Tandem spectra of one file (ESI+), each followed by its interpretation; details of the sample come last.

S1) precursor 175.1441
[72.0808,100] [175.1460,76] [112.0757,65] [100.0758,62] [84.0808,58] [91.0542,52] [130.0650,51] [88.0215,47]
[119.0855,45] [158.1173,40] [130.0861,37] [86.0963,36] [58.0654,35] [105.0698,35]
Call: Neutral losses: NH3 to 158.1173, C2H7N to 130.0861, C3H9NO2 to 84.0808. Low-mass fragments fit 158.1173 C8H16NO2+, 130.0861 C6H12NO2+, 100.0758 C5H10NO+, 86.0963 C5H12N+, 84.0808 C5H10N+, 72.0808 C4H10N+, 58.0654 C3H8N+. Possible markers: 86.0963 (leucine or isoleucine immonium), 84.0808 (lysine or pipecolate immonium). Ranked ion formulas (unconfirmed): C8H19N2O2+ (score 0.66, explains 58%). The first would be C8H18N2O2 as [M+H]+. tR 9 s.

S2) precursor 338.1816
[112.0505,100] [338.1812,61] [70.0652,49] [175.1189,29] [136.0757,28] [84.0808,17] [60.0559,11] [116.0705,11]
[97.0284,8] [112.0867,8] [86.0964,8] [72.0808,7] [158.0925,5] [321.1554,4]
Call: Main product ions: 175.1189 C6H15N4O2+, 136.0757 C8H10NO+, 116.0705 C5H10NO2+, 112.0505 C4H6N3O+, 84.0808 C5H10N+, 70.0652 C4H8N+. [M+H]+ of C15H23N5O4; a weak lead is Kyotorphin, N=C(N)NCCCC(NC(=O)C(N)Cc1ccc(O)cc1)C(=O)O or something close to it. Class: Carboxylic acids and derivatives. tR 21 s.
Possible structures for C15H23N5O4 [M+H]+ (probability): Kyotorphin, N=C(N)NCCCC(NC(=O)C(N)Cc1ccc(O)cc1)C(=O)O: 38% | Arginyltyrosine, N=C(N)NCCCC(N)C(=O)NC(Cc1ccc(O)cc1)C(=O)O: 35% | other: 27%

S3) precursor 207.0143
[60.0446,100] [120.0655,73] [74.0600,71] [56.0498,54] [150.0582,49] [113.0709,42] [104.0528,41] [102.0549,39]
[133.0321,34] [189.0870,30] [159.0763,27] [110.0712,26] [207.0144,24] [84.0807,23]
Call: Tentative composition C5H9KN2NaO3+. This ion alone may not settle the call. tR 20 s.

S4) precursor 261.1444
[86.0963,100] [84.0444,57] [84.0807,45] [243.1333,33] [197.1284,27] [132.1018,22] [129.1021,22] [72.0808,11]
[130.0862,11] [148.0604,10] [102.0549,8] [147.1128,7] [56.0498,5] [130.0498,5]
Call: Neutral losses: H2O to 243.1333, CH2O2 + H2O to 197.1284, C5H7NO3 to 132.1018, C5H8O4 to 129.1021. Fragment formulas: 86.0963 C5H12N+, 84.0444 C4H6NO+. [M+H]+ of C11H20N2O5; a weak lead is Leu-Glu, CC(C)CC(N)C(=O)NC(CCC(=O)O)C(=O)O or something close to it. Class: Carboxylic acids and derivatives. tR 35 s.
Possible structures for C11H20N2O5 [M+H]+ (probability): Isoleucylglutamate, CCC(C)C(N)C(=O)NC(CCC(=O)O)C(=O)O: 16% | Leu-Glu, CC(C)CC(N)C(=O)NC(CCC(=O)O)C(=O)O: 8% | other: 76%

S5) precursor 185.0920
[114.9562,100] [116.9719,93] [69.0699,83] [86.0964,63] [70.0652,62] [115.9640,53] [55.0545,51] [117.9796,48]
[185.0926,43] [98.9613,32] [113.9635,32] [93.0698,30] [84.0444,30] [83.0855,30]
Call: Tentative composition C8H13N2O3+. tR 11 s.

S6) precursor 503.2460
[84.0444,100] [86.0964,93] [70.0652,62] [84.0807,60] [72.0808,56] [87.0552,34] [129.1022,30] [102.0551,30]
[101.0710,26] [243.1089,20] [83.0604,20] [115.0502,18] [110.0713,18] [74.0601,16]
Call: Low-mass fragments fit 129.1022 C6H13N2O+, 102.0551 C4H8NO2+, 87.0552 C3H7N2O+, 86.0964 C5H12N+, 84.0807 C5H10N+, 84.0444 C4H6NO+, 72.0808 C4H10N+, 70.0652 C4H8N+. Possible markers: 86.0964 (leucine or isoleucine immonium), 84.0807 (lysine or pipecolate immonium), 84.0444 (glutamate or glutamine fragment). tR 120 s.

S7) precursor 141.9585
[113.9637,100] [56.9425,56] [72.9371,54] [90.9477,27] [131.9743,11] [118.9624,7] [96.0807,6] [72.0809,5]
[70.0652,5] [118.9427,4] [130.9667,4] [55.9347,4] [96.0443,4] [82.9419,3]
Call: Likely inorganic or metal-containing ion. tR 106 s.

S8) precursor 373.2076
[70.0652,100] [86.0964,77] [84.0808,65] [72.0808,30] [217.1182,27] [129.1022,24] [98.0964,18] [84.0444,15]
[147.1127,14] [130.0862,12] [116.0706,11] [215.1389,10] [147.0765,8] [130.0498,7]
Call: Low-mass fragments fit 147.1127 C6H15N2O2+, 129.1022 C6H13N2O+, 98.0964 C6H12N+, 86.0964 C5H12N+, 84.0808 C5H10N+, 84.0444 C4H6NO+, 72.0808 C4H10N+, 70.0652 C4H8N+. Possible markers: 86.0964 (leucine or isoleucine immonium), 84.0808 (lysine or pipecolate immonium), 84.0444 (glutamate or glutamine fragment). Ranked ion formulas (unconfirmed): C16H29N4O6+ (score 0.87, explains 100%). The first would be C16H28N4O6 as [M+H]+. tR 97 s.

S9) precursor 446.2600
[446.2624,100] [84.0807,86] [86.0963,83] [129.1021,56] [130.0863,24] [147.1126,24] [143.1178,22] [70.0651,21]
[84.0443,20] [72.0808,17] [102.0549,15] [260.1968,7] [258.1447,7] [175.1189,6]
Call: Main product ions: 129.1021 C6H13N2O+, 86.0963 C5H12N+, 84.0807 C5H10N+. C19H36N5O7+; most likely C19H35N5O7 as [M+H]+. No structure assigned. tR 25 s.

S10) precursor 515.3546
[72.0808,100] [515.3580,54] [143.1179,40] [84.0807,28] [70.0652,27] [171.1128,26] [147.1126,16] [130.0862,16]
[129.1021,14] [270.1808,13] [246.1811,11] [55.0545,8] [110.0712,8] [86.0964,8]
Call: Low-mass fragments fit 171.1128 C8H15N2O2+, 147.1126 C6H15N2O2+, 143.1179 C7H15N2O+, 130.0862 C6H12NO2+, 129.1021 C6H13N2O+, 84.0807 C5H10N+, 72.0808 C4H10N+, 70.0652 C4H8N+. Possible markers: 84.0807 (lysine or pipecolate immonium), 70.0652 (proline immonium). tR 89 s.

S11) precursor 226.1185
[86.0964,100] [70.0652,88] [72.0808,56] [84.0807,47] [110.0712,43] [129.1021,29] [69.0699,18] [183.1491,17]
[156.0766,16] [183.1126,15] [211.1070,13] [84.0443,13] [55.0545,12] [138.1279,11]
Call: Neutral losses: HNCO to 183.1126. Tentative composition C10H16N3O3+. tR 92 s.

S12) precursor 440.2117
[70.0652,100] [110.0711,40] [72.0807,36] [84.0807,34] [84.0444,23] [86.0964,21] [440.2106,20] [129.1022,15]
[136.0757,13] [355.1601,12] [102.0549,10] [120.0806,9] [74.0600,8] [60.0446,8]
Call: C17H31N5NaO7+; most likely C17H31N5O7 as [M+Na]+. No structure assigned. This ion alone may not settle the call. tR 115 s.

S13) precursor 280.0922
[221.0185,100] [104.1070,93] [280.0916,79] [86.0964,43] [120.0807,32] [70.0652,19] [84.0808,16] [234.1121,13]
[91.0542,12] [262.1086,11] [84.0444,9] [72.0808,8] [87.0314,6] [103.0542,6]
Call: Neutral losses: C3H9N to 221.0185. Assigned ions: 221.0185 C5H11NaO6P+, 120.0807 C8H10N+, 104.1070 C5H14NO+, 86.0964 C5H12N+, 84.0808 C5H10N+, 70.0652 C4H8N+. [M+Na]+ of C8H20NO6P, probably Glycero-3-phosphocholine, C[N+](C)(C)CCOP(=O)([O-])OCC(O)CO. Class: Glycerophospholipids. tR 37 s.
Possible structures for C8H20NO6P [M+Na]+ (probability): Glycero-3-phosphocholine, C[N+](C)(C)CCOP(=O)([O-])OCC(O)CO: 82% | beta-glycerylphosphocholine, C[N+](C)(C)CCOP(=O)([O-])OC(CO)CO: 4% | other: 14%

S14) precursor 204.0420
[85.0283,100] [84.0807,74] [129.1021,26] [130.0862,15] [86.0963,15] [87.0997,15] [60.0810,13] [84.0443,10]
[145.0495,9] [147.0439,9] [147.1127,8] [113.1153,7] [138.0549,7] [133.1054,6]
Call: Low-mass fragments fit 138.0549 C7H8NO2+, 85.0283 C4H5O2+, 84.0807 C5H10N+, 84.0443 C4H6NO+, 60.0810 C3H10N+. Possible markers: 85.0283 (the acylcarnitine marker), 84.0807 (lysine or pipecolate immonium). tR 31 s.

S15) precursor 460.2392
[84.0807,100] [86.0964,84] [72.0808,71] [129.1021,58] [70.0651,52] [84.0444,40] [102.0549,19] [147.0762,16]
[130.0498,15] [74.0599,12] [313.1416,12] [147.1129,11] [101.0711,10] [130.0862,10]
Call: C19H34N5O8+; most likely C19H33N5O8 as [M+H]+. No structure assigned. tR 71 s.

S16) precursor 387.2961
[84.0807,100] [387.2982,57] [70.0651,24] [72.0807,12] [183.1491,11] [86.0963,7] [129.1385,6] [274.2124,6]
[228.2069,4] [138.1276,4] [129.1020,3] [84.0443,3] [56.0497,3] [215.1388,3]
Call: C19H39N4O4+; most likely C19H38N4O4 as [M+H]+. No structure assigned. Class: Carboxylic acids and derivatives. tR 87 s.
Possible structures for C19H38N4O4 [M+H]+ (probability): CCC(C)C(NC(=O)C(NC(=O)C(N)CCCCN(C)C)C(C)C)C(=O)O (in silico): 5% | CC(C)CC(NC(=O)C(NC(=O)C(N)CCCCN(C)C)C(C)C)C(=O)O (in silico): 5% | other: 90%

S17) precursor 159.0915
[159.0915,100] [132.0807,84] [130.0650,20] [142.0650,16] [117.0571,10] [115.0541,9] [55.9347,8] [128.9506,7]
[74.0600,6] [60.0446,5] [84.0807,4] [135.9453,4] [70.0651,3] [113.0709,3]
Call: Neutral losses: NH3 to 142.0650, HCN to 132.0807. Fragment formulas: 132.0807 C9H10N+, 130.0650 C9H8N+. C10H11N2+; most likely C10H10N2 as [M+H]+. No structure assigned. tR 63 s.
Possible structures for C10H10N2 [M+H]+ (probability): 1,2,3,4-tetrahydropyrrolo[2,3-b]indole, c1ccc2c3c([nH]c2c1)NCC3: 14% | other: 86%

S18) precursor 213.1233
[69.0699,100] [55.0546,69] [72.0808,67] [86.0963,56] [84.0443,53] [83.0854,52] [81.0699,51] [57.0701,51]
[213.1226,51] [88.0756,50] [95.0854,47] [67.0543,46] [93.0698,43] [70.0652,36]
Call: Peaks explained: 86.0963 C5H12N+, 72.0808 C4H10N+, 69.0699 C5H9+, 55.0546 C4H7+. [M+H]+ of C10H16N2O3; best candidate, uncertain: Butabarbital, CCC(C)C1(CC)C(=O)N=C(O)NC1=O. Class: Diazines. tR 8 s.
Possible structures for C10H16N2O3 [M+H]+ (probability): Butabarbital, CCC(C)C1(CC)C(=O)N=C(O)NC1=O: 64% | Butobarbital, CCCCC1(CC)C(=O)NC(=O)NC1=O: 9% | other: 27%

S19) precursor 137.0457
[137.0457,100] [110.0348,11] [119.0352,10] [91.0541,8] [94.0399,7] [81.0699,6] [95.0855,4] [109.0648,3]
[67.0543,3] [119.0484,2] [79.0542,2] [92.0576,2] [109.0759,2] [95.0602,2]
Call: Neutral losses: H2O to 119.0352, HCN to 110.0348, HNCO to 94.0399. Assigned ions: 119.0352 C5H3N4+, 110.0348 C4H4N3O+. Best structure, with high confidence: Hypoxanthine, Oc1ncnc2nc[nH]c12 (C5H4N4O, [M+H]+). tR 4 s.

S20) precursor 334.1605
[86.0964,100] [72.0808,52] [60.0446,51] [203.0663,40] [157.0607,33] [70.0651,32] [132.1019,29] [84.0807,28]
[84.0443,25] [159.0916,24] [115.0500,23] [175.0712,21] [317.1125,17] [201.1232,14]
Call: Main product ions: 86.0964 C5H12N+, 72.0808 C4H10N+. [M+H]+ of C13H23N3O7; a weak lead is Ser-Asp-Ile, CCC(C)C(NC(=O)C(CC(=O)O)NC(=O)C(N)CO)C(=O)O or something close to it. Class: Polypeptides. tR 45 s.
Possible structures for C13H23N3O7 [M+H]+ (probability): Ser-Asp-Ile, CCC(C)C(NC(=O)C(CC(=O)O)NC(=O)C(N)CO)C(=O)O: 28% | Ser-Asp-Leu, CC(C)CC(NC(=O)C(CC(=O)O)NC(=O)C(N)CO)C(=O)O: 7% | other: 65%

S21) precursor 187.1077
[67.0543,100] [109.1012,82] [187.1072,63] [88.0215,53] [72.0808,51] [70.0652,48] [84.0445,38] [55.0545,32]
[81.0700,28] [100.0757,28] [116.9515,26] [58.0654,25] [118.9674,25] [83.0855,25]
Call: Neutral losses: C5H7NO3 to 58.0654. Main product ions: 72.0808 C4H10N+, 70.0652 C4H8N+, 67.0543 C5H7+. Tentative composition C8H15N2O3+. tR 9 s.

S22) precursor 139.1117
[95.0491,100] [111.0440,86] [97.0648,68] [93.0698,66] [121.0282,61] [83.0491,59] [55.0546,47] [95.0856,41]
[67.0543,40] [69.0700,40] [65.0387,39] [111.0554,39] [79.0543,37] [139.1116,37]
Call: Neutral losses: C3H6 to 97.0648, C2H6O to 93.0698, C4H8 to 83.0491. Low-mass fragments fit 97.0648 C6H9O+, 95.0856 C7H11+, 95.0491 C6H7O+, 93.0698 C7H9+, 83.0491 C5H7O+, 69.0700 C5H9+, 67.0543 C5H7+, 55.0546 C4H7+. tR 4 s.

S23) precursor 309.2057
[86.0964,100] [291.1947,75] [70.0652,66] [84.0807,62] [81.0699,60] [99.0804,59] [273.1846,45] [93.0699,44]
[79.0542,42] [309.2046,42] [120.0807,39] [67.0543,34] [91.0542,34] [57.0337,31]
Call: Neutral losses: H2O to 291.1947, 2 H2O to 273.1846. Low-mass fragments fit 120.0807 C8H10N+, 99.0804 C6H11O+, 93.0699 C7H9+, 86.0964 C5H12N+, 84.0807 C5H10N+, 81.0699 C6H9+, 79.0542 C6H7+, 70.0652 C4H8N+. Possible markers: 120.0807 (phenylalanine immonium), 86.0964 (leucine or isoleucine immonium), 84.0807 (lysine or pipecolate immonium). tR 149 s.

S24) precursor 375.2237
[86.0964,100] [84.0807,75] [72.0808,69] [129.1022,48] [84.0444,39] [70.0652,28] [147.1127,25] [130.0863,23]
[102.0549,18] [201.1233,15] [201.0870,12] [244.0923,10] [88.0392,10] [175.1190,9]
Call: C16H31N4O6+; most likely C16H30N4O6 as [M+H]+. No structure assigned. Class: Polypeptides. tR 42 s.
Possible structures for C16H30N4O6 [M+H]+ (probability): aspartylleucyllysine, CC(C)CC(NC(=O)C(N)CC(=O)O)C(=O)NC(CCCCN)C(=O)O: 27% | aspartylisoleucyllysine, CCC(C)C(NC(=O)C(N)CC(=O)O)C(=O)NC(CCCCN)C(=O)O: 6% | leucylaspartyllysine, CC(C)CC(N)C(=O)NC(CC(=O)O)C(=O)NC(CCCCN)C(=O)O: 4% | other: 63%

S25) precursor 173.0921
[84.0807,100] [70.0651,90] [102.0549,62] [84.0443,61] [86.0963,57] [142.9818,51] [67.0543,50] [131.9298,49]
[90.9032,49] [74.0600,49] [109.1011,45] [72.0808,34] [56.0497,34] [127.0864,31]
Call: Neutral losses: CH2O2 to 127.0864. Tentative composition C7H13N2O3+. tR 114 s.

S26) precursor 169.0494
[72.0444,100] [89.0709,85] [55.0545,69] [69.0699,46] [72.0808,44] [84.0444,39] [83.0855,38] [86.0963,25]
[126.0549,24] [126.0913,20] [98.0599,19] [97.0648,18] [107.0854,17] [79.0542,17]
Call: Low-mass fragments fit 97.0648 C6H9O+, 89.0709 C3H9N2O+, 79.0542 C6H7+, 55.0545 C4H7+. tR 10 s.

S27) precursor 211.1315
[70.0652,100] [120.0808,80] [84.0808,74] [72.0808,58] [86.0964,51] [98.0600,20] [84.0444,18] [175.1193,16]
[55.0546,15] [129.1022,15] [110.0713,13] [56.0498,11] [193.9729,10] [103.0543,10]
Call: Low-mass fragments fit 110.0713 C5H8N3+, 86.0964 C5H12N+, 72.0808 C4H10N+, 55.0546 C4H7+. Possible markers: 86.0964 (leucine or isoleucine immonium). tR 49 s.

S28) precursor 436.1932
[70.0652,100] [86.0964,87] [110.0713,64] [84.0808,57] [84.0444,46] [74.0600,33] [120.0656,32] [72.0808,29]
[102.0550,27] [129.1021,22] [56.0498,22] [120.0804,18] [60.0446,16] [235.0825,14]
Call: Low-mass fragments fit 120.0656 C4H10NO3+, 110.0713 C5H8N3+, 86.0964 C5H12N+, 84.0808 C5H10N+, 84.0444 C4H6NO+, 74.0600 C3H8NO+, 72.0808 C4H10N+, 70.0652 C4H8N+. Possible markers: 110.0713 (histidine immonium), 86.0964 (leucine or isoleucine immonium), 84.0808 (lysine or pipecolate immonium). Ranked ion formulas (unconfirmed): C18H26N7O6+ (score 0.09, explains 100%). tR 120 s.

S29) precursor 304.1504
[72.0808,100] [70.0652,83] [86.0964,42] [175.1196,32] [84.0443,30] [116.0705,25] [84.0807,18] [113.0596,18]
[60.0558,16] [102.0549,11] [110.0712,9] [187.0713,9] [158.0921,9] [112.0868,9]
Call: Low-mass fragments fit 116.0705 C5H10NO2+, 113.0596 C6H9O2+, 102.0549 C4H8NO2+, 86.0964 C5H12N+, 84.0807 C5H10N+, 84.0443 C4H6NO+, 72.0808 C4H10N+, 70.0652 C4H8N+. Possible markers: 86.0964 (leucine or isoleucine immonium), 84.0807 (lysine or pipecolate immonium), 84.0443 (glutamate or glutamine fragment). Ranked ion formulas (unconfirmed): C12H22N3O6+ (score 0.35, explains 94%). tR 31 s.

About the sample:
Organism: Mus musculus
MS platform: Q Exactive
Study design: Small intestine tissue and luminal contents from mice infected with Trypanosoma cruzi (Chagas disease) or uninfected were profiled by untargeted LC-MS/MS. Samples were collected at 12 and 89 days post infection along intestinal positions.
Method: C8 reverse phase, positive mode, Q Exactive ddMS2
Health: healthy
Treatment: uninfected control
Material: small intestine tissue
Time: 12 days post infection
Distance from anus: 35 cm
Setting: jejunum
Data set: Mice GIMap Small-Intestine Positive
MassIVE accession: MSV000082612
